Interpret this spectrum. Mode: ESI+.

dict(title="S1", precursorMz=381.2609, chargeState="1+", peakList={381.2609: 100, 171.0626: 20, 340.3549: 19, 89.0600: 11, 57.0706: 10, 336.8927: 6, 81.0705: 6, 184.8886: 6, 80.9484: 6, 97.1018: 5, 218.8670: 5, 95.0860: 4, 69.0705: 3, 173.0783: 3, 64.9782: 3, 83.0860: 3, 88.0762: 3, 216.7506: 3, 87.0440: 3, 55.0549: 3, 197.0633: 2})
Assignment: Ion formula probably C20H38NaO5+. (p = 0.53). RT = 3.9 min.
Fragment ions: 55.0549 C4H7+; 57.0706 C4H9+; 69.0705 C5H9+; 81.0705 C6H9+; 83.0860 C6H11+; 87.0440 C4H7O2+; 95.0860 C7H11+; 97.1018 C7H13+; 171.0626 C6H12NaO4+; 173.0783 C6H14NaO4+; 381.2609 precursor

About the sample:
Species: Mus musculus
MS platform: Q Exactive
Study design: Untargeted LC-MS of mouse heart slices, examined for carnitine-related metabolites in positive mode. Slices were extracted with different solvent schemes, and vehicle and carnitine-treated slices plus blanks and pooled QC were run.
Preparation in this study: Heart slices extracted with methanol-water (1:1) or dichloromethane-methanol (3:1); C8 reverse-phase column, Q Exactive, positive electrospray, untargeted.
Run type: standard
Method: C8 column, positive mode, Q Exactive
Title: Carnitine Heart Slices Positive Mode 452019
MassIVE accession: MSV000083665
